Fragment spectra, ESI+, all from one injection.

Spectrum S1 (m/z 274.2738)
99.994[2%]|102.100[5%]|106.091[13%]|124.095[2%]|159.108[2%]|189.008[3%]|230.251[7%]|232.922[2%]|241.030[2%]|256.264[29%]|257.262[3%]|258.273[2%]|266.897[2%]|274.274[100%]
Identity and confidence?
Ion C16H36NO2+, likely [M+H]+ of C16H35NO2; structure open. Estimated probability 0.84. It comes off at 297 s.
Structure candidates, most likely first: Lauryldiethanolamine, CCCCCCCCCCCCN(CCO)CCO as [M+H]+ 0.05; Palmitic acid, CCCCCCCCCCCCCCCC(=O)O as [M+NH4]+ 0.05; something else 0.90
Peak formulas, by exact mass: m/z 274.274 C16H36NO2+ (precursor); m/z 256.264 C16H34NO+ (loss of H2O); m/z 230.251 C14H32NO+ (loss of C2H4O)

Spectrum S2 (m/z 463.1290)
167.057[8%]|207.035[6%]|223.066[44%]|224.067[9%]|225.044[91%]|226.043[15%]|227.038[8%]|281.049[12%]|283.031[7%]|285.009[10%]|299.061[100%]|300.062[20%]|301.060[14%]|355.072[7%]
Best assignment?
No confident formula. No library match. It comes off at 427 s.

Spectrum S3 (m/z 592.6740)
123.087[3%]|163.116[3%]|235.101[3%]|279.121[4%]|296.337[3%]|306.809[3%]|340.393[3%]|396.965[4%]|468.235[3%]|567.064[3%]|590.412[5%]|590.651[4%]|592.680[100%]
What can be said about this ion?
Tentative composition C41H86N+. This scan alone may not settle the call. It comes off at 441 s.

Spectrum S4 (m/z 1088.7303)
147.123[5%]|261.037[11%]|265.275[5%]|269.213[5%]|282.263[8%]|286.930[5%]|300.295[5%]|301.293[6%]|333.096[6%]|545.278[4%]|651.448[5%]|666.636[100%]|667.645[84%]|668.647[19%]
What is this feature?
Tentative composition C54H107NO18P+. Likely class: Sphingolipids. Estimated probability 0.73. It comes off at 443 s.
Structure candidates for C54H106NO18P [M+H]+, most likely first: MIPC t18:0/24:0, CCCCCCCCCCCCCCCCCCCCCCC(O)C(=O)NC(COP(=O)(O)OC1C(O)C(O)C(O)C(O)C1OC1OC(CO)C(O)C(O)C1O)C(O)C(O)CCCCCCCCCCCCCC 0.10; something else 0.90
Peak formulas, by exact mass: m/z 333.096 C10H22O10P+; m/z 286.930 CH4O15P+; m/z 269.213 C16H29O3+

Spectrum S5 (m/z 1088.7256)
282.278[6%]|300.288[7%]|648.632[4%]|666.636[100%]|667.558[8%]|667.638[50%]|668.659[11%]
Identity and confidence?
Tentative composition C54H107NO18P+. Likely class: Sphingolipids. Estimated probability 0.73. It comes off at 475 s.
Peak formulas, by exact mass: m/z 668.659 C42H86NO4+; m/z 667.558 C40H75O7+; m/z 648.632 C42H82NO3+

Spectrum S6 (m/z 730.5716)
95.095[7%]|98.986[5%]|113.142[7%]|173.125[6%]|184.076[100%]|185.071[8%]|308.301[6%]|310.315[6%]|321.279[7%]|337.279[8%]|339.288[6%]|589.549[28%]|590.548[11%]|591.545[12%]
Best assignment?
Tentative composition C41H81NO7P+. Likely class: Glycerophospholipids. Estimated probability 0.81. It comes off at 482 s.
Peak formulas, by exact mass: m/z 321.279 C21H37O2+

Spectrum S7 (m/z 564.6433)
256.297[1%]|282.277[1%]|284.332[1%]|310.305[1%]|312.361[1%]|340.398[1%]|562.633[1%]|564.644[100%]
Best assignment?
Tentative composition C39H82N+. It comes off at 501 s.

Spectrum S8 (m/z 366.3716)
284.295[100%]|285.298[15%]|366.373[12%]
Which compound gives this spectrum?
[M+H]+ of C24H47NO; probably N-cyclohexyloctadecanamide, CCCCCCCCCCCCCCCCCC(=O)NC1CCCCC1 or a near isomer. This scan alone may not settle the call. Estimated probability 0.73. It comes off at 527 s.
Structure candidates for C24H47NO [M+H]+, most likely first: N-cyclohexyloctadecanamide, CCCCCCCCCCCCCCCCCC(=O)NC1CCCCC1 0.73; something else 0.27
Peak formulas, by exact mass: m/z 366.373 C24H48NO+ (precursor); m/z 284.295 C18H38NO+ (loss of C6H10)

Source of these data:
Acquired on: impact
This injection: run type: blank
Data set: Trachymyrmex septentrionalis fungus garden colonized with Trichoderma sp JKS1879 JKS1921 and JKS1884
Keywords: Fungus garden, Trichoderma
Repository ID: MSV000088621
